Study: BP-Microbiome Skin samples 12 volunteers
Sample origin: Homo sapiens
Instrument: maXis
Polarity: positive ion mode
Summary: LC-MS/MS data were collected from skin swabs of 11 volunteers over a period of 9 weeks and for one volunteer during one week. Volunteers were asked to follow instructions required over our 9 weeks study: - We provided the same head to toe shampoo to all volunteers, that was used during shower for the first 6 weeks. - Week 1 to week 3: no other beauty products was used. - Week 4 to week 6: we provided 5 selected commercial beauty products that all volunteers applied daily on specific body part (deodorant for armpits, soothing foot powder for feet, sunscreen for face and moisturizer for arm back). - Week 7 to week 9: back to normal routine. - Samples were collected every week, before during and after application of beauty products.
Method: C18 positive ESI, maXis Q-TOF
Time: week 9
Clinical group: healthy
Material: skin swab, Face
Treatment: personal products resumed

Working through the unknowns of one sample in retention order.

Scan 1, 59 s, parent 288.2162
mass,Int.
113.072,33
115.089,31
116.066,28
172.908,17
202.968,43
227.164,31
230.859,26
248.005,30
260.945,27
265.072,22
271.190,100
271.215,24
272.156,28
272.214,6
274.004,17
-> Precursor loses NH3 to 271.190.

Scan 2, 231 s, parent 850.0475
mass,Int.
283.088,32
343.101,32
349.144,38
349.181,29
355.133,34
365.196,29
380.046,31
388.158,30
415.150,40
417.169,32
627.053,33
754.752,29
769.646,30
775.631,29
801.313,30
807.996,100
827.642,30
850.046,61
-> Precursor loses C3H6 to 807.996.

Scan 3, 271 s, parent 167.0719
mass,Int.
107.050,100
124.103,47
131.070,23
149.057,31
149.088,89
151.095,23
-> Composition C9H11O3+; not identified further. This scan alone may not settle the call.

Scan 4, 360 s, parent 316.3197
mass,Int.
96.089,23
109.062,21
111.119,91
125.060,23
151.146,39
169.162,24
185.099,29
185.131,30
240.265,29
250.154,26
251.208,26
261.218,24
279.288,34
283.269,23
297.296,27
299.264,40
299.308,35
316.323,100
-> Best ion formula, uncertain: C19H42NO2+. This scan alone may not settle the call. Some main peaks are unassigned, so the spectrum may be mixed.

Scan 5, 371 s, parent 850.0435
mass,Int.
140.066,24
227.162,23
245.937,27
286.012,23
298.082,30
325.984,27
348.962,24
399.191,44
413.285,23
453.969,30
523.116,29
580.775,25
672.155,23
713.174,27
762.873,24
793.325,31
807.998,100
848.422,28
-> Precursor loses C3H6 to 807.998.

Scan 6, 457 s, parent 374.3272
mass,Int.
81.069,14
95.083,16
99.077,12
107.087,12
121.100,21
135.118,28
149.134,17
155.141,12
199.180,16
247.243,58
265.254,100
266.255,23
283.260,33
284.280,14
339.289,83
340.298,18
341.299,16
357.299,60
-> Probably MG 18:1, C21H40O4, as [M+NH4]+.
Peaks: 81.069 C6H9+; 107.087 C8H11+; 121.100 C9H13+; 155.141 C10H19O+; 247.243 C18H31+ (C3H13NO4 lost); 265.254 C18H33O+ (C3H11NO3 lost); 339.289 C21H39O3+ (H2O + NH3 lost); 357.299 C21H41O4+ (NH3 lost)

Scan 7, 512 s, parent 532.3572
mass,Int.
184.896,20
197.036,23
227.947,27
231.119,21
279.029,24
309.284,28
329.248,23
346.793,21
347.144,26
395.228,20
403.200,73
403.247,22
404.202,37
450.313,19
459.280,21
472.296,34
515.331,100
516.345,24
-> Precursor loses NH3 to 515.331.
